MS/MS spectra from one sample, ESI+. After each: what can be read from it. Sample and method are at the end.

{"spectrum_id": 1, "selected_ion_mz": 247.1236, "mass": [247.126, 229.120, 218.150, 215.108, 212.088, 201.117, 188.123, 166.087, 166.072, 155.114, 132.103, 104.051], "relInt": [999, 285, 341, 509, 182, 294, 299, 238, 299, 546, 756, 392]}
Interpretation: Precursor loses H2O + NH3 to 212.088, CH2O2 to 201.117. No confident formula. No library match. Retention 55 s.

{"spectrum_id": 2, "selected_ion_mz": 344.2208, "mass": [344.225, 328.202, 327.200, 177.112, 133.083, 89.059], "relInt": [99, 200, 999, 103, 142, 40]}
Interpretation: Ion formula probably C18H34NO3S+. Another ion of the same compound would help confirm this. Estimated probability 0.51. Retention 137 s.
Peak assignments: 327.200: C18H31O3S+ loss of NH3 | 344.225: C18H34NO3S+ (precursor)

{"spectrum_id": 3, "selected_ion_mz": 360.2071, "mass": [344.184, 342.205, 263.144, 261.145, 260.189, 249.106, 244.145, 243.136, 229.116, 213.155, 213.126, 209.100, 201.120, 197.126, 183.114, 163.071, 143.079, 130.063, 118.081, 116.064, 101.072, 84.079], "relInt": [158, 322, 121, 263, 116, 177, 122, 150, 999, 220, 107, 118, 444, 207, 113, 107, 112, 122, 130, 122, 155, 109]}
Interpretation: Fragments with one fitting formula: 101.072 C4H9N2O+, 84.079 C5H10N+. No confident formula. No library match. Retention 146 s.

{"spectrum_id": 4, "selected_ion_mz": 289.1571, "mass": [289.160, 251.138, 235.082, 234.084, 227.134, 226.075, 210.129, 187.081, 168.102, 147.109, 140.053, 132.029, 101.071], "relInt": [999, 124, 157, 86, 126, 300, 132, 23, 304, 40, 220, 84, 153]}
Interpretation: Fragments with one fitting formula: 101.071 C4H9N2O+. Candidate ion formulas, none certain: C13H25N2O3S+ (score 0.21, explains 69%). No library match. Retention 152 s.

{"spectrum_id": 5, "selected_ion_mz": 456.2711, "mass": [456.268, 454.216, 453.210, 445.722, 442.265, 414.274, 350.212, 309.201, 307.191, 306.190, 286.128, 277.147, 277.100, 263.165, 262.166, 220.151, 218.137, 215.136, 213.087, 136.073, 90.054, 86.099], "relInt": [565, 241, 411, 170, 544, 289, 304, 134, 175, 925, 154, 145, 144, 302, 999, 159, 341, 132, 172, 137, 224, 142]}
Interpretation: Fragments with one fitting formula: 90.054 C3H8NO2+. No confident formula. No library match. Retention 156 s.

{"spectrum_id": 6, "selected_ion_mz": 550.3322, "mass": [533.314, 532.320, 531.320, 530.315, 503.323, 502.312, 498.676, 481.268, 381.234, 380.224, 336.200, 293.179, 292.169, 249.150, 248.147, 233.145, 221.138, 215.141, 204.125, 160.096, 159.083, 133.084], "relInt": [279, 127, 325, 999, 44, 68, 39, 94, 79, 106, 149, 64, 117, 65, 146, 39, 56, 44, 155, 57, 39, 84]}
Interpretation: Precursor loses H2O to 532.320. Candidate ion formulas, none certain: C30H48NO8+ (score 0.37, explains 97%). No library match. Retention 162 s.

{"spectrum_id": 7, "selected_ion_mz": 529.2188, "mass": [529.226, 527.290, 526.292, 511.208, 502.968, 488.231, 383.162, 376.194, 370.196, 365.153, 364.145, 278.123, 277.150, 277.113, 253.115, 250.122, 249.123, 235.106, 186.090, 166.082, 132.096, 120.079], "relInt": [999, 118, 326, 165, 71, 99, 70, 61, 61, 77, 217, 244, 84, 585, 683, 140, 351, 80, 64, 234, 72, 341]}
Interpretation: Precursor loses H2O to 511.208, C6H10O4 to 383.162. Candidate ion formulas, none certain: C27H33N2O9+ (score 0.27, explains 79%). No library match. Retention 166 s.

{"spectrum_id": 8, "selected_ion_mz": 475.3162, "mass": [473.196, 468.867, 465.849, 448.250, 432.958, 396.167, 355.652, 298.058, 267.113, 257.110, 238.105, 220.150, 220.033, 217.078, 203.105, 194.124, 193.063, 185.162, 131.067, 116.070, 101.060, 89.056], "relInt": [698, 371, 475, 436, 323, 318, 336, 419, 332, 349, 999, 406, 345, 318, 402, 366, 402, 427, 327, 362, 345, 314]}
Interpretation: Fragments with one fitting formula: 116.070 C5H10NO2+. No confident formula. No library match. Retention 169 s.

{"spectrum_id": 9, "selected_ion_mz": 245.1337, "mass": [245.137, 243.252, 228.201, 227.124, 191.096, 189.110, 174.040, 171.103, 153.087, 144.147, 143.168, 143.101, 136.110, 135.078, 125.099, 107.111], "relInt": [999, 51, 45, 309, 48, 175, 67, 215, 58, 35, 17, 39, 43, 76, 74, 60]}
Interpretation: Precursor loses H2O to 227.124. Candidate ion formulas, none certain: C10H22NaO5+ (score 0.11, explains 48%). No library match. Retention 182 s.

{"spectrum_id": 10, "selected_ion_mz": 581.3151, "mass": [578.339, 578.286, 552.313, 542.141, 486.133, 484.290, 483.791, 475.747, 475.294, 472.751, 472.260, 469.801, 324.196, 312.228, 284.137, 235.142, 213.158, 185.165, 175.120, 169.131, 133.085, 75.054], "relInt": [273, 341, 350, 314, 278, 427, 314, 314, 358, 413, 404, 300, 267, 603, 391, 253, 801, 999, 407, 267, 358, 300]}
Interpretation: Fragments with one fitting formula: 75.054 C2H7N2O+. No confident formula. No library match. Retention 187 s.

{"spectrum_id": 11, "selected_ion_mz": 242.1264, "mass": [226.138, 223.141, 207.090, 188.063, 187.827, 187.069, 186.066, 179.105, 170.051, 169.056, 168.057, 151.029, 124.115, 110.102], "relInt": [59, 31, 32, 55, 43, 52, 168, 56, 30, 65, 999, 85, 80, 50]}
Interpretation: Candidate ion formulas, none certain: C14H16N3O+ (score 0.09, explains 44%). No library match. Retention 191 s.

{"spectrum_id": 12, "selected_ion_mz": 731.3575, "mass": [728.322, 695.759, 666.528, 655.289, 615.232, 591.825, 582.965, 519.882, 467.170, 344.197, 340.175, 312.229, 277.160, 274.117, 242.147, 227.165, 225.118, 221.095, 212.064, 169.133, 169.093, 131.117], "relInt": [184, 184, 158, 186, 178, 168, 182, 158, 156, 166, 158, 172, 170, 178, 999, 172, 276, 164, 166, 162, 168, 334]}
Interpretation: No confident formula. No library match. Retention 194 s.

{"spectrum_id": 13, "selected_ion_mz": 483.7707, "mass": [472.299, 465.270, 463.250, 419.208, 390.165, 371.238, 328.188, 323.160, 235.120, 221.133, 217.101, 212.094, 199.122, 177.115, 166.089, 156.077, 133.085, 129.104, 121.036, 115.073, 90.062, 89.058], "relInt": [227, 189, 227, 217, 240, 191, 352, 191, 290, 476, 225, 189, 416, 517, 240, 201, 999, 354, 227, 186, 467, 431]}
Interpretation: Fragments with one fitting formula: 89.058 C4H9O2+. Commonly read as 89.058 (polyethylene glycol unit), though other structures fit. No confident formula. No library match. Retention 205 s.

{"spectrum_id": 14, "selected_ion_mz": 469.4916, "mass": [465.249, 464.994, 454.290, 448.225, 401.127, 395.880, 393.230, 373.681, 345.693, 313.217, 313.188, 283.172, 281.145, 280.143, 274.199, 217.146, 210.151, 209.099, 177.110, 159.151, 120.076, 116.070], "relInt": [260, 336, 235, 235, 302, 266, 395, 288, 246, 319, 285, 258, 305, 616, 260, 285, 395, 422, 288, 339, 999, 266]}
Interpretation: Fragments with one fitting formula: 159.151 C8H19N2O+, 116.070 C5H10NO2+. No confident formula. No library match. Retention 206 s.

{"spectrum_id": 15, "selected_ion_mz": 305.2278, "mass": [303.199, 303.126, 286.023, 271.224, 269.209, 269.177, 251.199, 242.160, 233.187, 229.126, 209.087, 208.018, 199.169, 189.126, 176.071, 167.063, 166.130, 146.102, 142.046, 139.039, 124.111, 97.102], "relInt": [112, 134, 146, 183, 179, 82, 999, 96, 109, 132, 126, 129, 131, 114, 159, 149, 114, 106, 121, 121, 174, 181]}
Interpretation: Precursor loses 2 H2O to 269.209. Fragments with one fitting formula: 97.102 C7H13+. No confident formula. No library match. Retention 219 s.

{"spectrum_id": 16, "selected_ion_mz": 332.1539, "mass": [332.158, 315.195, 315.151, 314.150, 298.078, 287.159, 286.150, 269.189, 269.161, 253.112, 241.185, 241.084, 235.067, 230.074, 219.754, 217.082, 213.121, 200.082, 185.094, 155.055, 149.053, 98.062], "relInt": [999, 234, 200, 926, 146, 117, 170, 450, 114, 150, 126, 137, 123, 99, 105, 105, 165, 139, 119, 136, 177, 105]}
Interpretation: Precursor loses CH2O2 to 286.150. Fragments with one fitting formula: 98.062 C5H8NO+. No confident formula. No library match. Retention 221 s.

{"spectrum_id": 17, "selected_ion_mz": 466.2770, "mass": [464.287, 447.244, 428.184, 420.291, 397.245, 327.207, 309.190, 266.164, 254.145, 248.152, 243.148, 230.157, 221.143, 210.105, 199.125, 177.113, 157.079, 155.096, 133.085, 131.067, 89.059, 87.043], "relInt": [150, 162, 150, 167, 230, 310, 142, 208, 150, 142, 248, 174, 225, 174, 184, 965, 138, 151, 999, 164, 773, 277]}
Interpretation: Fragments with one fitting formula: 89.059 C4H9O2+, 87.043 C4H7O2+. Commonly read as 89.059 (polyethylene glycol unit), though other structures fit. No confident formula. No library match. Retention 223 s.

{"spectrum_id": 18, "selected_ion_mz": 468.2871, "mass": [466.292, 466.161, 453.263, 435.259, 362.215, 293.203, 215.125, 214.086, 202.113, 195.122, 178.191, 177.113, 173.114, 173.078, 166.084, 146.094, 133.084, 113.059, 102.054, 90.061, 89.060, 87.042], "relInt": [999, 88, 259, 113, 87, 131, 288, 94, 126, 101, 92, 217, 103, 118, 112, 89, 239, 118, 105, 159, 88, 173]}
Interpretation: Fragments with one fitting formula: 102.054 C4H8NO2+, 89.060 C4H9O2+. No confident formula. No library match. Retention 224 s.

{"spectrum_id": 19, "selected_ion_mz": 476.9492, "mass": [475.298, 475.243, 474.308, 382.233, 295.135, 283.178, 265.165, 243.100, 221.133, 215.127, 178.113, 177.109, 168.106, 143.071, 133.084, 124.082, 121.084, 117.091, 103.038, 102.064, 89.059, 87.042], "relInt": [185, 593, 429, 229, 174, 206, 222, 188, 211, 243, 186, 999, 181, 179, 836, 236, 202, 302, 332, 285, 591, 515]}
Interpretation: Fragments with one fitting formula: 103.038 C4H7O3+, 89.059 C4H9O2+. Commonly read as 89.059 (polyethylene glycol unit), though other structures fit. No confident formula. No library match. Retention 225 s.

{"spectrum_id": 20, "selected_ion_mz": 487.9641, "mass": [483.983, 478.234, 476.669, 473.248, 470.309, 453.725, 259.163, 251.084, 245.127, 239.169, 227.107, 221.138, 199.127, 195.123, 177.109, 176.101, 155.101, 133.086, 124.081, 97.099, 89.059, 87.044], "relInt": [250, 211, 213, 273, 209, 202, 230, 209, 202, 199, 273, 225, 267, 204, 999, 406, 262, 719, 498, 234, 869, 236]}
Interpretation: Fragments with one fitting formula: 89.059 C4H9O2+, 87.044 C4H7O2+. Commonly read as 89.059 (polyethylene glycol unit), though other structures fit. No confident formula. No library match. Retention 225 s.

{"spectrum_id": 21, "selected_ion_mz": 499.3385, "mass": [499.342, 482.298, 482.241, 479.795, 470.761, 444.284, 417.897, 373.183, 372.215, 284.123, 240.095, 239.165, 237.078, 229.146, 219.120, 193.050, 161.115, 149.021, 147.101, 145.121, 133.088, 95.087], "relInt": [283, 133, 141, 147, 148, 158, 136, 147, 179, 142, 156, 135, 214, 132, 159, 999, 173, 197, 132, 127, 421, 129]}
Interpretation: Fragments with one fitting formula: 95.087 C7H11+. No confident formula. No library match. Retention 234 s.

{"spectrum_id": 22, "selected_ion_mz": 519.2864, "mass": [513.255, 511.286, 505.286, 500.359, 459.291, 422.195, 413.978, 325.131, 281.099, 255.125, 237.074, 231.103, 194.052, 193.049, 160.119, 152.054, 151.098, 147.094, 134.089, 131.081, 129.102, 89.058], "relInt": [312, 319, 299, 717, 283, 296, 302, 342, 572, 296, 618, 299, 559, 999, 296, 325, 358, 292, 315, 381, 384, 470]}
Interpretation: Fragments with one fitting formula: 89.058 C4H9O2+. Commonly read as 89.058 (polyethylene glycol unit), though other structures fit. No confident formula. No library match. Retention 237 s.

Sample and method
Organism: Homo sapiens
Acquired on: maXis
Preparation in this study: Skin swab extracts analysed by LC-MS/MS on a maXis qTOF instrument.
Material: skin swab extract
Project: skin swabs
